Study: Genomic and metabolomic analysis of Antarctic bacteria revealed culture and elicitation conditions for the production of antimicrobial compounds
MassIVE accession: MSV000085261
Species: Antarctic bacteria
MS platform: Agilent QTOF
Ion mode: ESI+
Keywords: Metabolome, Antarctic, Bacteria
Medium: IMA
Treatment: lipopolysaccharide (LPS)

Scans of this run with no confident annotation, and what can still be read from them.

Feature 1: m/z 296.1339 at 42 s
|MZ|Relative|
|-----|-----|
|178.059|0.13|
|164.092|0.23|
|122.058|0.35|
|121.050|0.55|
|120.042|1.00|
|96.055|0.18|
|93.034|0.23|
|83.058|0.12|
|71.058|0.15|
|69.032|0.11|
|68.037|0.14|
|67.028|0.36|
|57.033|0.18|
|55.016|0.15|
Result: [M+H]+ of C12H17N5O4, probably N6,N6-Dimethyladenosine, CN(C)c1ncnc2c1ncn2C1OC(CO)C(O)C1O. (p = 0.74).
Chance of each structure for C12H17N5O4 [M+H]+: 0.74 N6,N6-Dimethyladenosine, CN(C)c1ncnc2c1ncn2C1OC(CO)C(O)C1O; 0.26 not listed
Assigned peaks: m/z 178.059 C8H8N3O2+; m/z 164.092 C7H10N5+; m/z 96.055 C4H6N3+; m/z 93.034 C6H5O+; m/z 67.028 C3H3N2+; m/z 57.033 C3H5O+

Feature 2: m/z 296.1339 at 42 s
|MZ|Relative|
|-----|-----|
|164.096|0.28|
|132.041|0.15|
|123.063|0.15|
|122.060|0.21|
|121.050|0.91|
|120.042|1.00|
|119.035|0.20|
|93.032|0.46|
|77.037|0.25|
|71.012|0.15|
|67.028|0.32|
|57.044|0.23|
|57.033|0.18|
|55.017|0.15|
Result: [M+H]+ of C12H17N5O4, probably N6,N6-Dimethyladenosine, CN(C)c1ncnc2c1ncn2C1OC(CO)C(O)C1O. (p = 0.74).
Chance of each structure for C12H17N5O4 [M+H]+: 0.74 N6,N6-Dimethyladenosine, CN(C)c1ncnc2c1ncn2C1OC(CO)C(O)C1O; 0.26 not listed
Assigned peaks: m/z 132.041 C3H6N3O3+; m/z 122.060 C7H8NO+; m/z 71.012 C3H3O2+; m/z 67.028 C3H3N2+; m/z 57.044 C2H5N2+; m/z 57.033 C3H5O+; m/z 55.017 C3H3O+

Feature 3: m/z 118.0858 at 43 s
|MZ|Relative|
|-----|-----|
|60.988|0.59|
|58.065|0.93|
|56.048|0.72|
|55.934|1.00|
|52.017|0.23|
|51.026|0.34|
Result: Composition C5H12NO2+; not identified further. Some main peaks are unassigned, so the spectrum may be mixed.

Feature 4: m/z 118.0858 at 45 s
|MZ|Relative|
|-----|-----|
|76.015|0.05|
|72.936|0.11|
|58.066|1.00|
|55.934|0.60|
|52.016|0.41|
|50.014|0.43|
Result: Composition C5H12NO2+; not identified further. This scan alone may not settle the call. (p = 0.97).
Assigned peaks: m/z 58.066 C3H8N+ (loss of C2H4O2)

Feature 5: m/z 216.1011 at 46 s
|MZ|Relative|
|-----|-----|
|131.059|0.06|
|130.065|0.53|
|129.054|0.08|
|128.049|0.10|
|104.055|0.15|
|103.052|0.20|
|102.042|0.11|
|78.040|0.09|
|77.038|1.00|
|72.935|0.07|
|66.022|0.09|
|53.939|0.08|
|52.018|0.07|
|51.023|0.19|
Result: Tentative composition C13H14NO2+. This scan alone may not settle the call. (p = 0.73).
Assigned peaks: m/z 130.065 C9H8N+ (loss of C4H6O2); m/z 128.049 C9H6N+ (loss of C4H8O2); m/z 77.038 C6H5+; m/z 52.018 C3H2N+; m/z 51.023 C4H3+

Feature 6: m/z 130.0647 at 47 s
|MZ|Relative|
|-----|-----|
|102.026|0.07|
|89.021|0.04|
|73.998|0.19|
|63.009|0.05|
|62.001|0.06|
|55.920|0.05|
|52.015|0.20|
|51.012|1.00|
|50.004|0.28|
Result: Composition C9H8N+; not identified further. This scan alone may not settle the call. Some main peaks are unassigned, so the spectrum may be mixed.

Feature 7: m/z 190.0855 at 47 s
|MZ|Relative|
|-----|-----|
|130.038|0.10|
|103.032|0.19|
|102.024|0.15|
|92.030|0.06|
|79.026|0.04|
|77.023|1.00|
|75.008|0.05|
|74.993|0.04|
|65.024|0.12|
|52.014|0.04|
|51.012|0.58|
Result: Composition C11H12NO2+; not identified further. This scan alone may not settle the call. Some main peaks are unassigned, so the spectrum may be mixed.

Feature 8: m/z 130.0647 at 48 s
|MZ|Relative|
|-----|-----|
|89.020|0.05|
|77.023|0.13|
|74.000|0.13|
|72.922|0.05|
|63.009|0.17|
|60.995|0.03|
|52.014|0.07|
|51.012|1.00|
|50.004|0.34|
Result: Tentative composition C9H8N+. Possibly formed in the source. Some main peaks are unassigned, so the spectrum may be mixed.

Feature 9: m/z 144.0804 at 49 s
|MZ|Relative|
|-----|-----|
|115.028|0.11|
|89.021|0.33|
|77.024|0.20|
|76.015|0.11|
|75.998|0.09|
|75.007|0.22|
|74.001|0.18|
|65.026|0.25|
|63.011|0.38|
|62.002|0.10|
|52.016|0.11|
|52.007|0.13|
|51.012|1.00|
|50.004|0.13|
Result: Composition C10H10N+; not identified further. This scan alone may not settle the call. Some main peaks are unassigned, so the spectrum may be mixed.

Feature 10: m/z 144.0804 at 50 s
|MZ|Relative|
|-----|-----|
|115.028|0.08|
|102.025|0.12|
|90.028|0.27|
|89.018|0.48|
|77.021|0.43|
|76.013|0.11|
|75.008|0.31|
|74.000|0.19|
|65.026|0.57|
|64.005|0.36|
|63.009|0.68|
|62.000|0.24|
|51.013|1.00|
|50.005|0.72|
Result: Composition C10H10N+; not identified further. This scan alone may not settle the call. Some main peaks are unassigned, so the spectrum may be mixed.

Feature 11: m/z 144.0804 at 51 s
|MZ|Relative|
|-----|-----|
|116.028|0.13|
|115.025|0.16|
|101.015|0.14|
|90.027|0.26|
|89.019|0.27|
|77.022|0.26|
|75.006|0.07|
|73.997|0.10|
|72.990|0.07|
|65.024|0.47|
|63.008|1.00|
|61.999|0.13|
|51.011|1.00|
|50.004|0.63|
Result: Composition C10H10N+; not identified further. This scan alone may not settle the call. Some main peaks are unassigned, so the spectrum may be mixed.

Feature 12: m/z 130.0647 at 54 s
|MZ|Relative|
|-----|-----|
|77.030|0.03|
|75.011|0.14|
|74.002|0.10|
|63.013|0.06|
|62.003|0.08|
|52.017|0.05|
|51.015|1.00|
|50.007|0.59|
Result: Tentative composition C9H8N+. Some main peaks are unassigned, so the spectrum may be mixed.

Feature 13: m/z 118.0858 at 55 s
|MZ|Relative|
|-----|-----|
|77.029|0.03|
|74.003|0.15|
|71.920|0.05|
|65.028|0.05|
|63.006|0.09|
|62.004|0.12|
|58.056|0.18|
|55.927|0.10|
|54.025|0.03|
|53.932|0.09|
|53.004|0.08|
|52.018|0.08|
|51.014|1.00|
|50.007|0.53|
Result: Composition C5H12NO2+; not identified further. This scan alone may not settle the call. Some main peaks are unassigned, so the spectrum may be mixed.

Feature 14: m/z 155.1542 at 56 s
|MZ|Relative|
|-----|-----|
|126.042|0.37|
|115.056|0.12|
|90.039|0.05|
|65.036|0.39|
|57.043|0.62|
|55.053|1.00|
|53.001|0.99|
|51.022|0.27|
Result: Composition C9H19N2+; not identified further. This scan alone may not settle the call. (p = 0.94).
Assigned peaks: m/z 57.043 C2H5N2+ (loss of C7H14); m/z 55.053 C4H7+; m/z 51.022 C4H3+

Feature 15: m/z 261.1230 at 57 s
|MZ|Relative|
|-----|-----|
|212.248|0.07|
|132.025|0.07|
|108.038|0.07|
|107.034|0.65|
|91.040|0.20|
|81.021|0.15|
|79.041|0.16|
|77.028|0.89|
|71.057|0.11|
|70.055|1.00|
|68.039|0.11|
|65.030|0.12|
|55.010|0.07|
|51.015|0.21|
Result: Composition C14H17N2O3+; not identified further. This scan alone may not settle the call. Some main peaks are unassigned, so the spectrum may be mixed.

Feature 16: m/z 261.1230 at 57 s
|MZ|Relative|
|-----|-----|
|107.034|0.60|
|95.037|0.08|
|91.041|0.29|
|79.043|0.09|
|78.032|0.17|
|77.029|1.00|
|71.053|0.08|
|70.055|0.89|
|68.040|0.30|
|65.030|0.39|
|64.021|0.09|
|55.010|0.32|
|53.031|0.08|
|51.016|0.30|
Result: Tentative composition C14H17N2O3+. This scan alone may not settle the call. Some main peaks are unassigned, so the spectrum may be mixed.

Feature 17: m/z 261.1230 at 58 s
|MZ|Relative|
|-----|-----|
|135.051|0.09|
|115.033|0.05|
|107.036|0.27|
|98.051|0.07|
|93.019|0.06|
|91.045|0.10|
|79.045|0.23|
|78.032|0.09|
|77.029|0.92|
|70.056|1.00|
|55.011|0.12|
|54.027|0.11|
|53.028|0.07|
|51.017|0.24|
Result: Tentative composition C14H17N2O3+. This scan alone may not settle the call. Some main peaks are unassigned, so the spectrum may be mixed.

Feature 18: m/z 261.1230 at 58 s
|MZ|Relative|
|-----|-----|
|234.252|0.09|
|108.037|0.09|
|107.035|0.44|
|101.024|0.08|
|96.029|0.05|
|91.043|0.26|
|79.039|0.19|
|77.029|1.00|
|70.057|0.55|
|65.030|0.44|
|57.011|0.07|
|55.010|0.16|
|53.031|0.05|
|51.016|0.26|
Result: Tentative composition C14H17N2O3+. This scan alone may not settle the call. Some main peaks are unassigned, so the spectrum may be mixed.

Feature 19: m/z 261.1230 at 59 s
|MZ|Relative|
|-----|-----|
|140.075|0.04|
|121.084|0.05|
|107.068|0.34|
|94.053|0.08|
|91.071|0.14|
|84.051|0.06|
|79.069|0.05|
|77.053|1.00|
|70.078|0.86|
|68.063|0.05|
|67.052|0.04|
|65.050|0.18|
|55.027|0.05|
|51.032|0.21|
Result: Tentative composition C14H17N2O3+. This scan alone may not settle the call. Some main peaks are unassigned, so the spectrum may be mixed.

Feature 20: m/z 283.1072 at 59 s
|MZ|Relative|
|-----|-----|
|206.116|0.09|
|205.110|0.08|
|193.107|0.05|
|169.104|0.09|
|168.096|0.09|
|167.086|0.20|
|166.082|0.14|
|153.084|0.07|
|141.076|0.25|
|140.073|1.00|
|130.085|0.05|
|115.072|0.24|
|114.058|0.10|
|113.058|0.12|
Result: Composition C16H15N2O3+; not identified further. This scan alone may not settle the call. Some main peaks are unassigned, so the spectrum may be mixed.

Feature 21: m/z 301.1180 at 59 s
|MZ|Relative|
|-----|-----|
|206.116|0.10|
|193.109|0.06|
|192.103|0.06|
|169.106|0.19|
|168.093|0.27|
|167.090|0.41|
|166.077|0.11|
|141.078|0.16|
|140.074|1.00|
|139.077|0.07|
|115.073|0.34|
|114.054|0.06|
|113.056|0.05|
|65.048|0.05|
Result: Composition C16H17N2O4+; not identified further. This scan alone may not settle the call. Some main peaks are unassigned, so the spectrum may be mixed.

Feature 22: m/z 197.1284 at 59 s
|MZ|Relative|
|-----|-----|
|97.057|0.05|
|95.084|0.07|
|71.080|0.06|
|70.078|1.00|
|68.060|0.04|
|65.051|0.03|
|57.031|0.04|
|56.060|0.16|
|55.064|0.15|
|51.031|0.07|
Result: Tentative composition C10H17N2O2+. (p = 0.53).
Assigned peaks: m/z 95.084 C7H11+

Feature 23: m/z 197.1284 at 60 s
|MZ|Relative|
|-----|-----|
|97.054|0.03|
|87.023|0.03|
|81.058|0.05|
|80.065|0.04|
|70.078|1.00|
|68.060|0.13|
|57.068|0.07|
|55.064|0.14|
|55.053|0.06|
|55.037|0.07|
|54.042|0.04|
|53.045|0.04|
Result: Tentative composition C10H17N2O2+. This scan alone may not settle the call. (p = 0.77).
Assigned peaks: m/z 55.053 C4H7+

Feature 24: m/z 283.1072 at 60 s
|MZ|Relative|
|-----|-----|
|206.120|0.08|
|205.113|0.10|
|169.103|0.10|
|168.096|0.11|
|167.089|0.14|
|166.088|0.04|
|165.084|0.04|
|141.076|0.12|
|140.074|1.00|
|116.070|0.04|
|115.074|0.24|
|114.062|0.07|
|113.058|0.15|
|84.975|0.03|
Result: Composition C16H15N2O3+; not identified further. This scan alone may not settle the call. Some main peaks are unassigned, so the spectrum may be mixed.

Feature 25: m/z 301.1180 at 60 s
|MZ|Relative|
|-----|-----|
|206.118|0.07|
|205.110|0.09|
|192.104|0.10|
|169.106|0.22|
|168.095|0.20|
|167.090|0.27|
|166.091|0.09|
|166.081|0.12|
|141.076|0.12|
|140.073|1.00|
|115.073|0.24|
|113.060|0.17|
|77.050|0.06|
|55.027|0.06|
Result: Composition C16H17N2O4+; not identified further. This scan alone may not settle the call. Some main peaks are unassigned, so the spectrum may be mixed.

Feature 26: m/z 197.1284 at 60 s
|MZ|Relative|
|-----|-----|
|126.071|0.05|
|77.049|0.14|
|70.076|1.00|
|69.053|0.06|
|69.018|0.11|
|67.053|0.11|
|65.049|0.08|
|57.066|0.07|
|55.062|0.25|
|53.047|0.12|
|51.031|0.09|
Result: Likely formula C10H16N2O2 ([M+H]+, ion C10H17N2O2+). This scan alone may not settle the call. (p = 0.75).
Assigned peaks: m/z 67.053 C5H7+

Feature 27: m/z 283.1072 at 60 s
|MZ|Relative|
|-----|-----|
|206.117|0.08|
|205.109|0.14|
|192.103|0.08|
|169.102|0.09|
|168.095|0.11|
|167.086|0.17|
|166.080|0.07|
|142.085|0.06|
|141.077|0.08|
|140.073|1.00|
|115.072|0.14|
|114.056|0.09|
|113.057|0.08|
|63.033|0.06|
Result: Composition C16H15N2O3+; not identified further. This scan alone may not settle the call. Some main peaks are unassigned, so the spectrum may be mixed.

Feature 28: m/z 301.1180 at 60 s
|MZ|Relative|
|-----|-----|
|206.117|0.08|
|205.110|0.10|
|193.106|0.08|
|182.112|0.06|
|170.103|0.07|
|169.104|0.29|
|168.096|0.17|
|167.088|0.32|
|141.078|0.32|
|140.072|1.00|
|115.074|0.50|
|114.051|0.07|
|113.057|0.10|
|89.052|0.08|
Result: Composition C16H17N2O4+; not identified further. This scan alone may not settle the call. Some main peaks are unassigned, so the spectrum may be mixed.

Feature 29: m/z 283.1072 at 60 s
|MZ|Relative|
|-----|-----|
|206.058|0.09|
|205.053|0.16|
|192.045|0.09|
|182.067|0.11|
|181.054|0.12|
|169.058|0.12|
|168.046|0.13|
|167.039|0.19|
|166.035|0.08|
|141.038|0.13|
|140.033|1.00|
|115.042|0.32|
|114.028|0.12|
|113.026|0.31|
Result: Likely formula C16H14N2O3 ([M+H]+, ion C16H15N2O3+). This scan alone may not settle the call. (p = 0.90).
Assigned peaks: m/z 206.058 C14H8NO+ (loss of C2H7NO2); m/z 140.033 C6H6NO3+
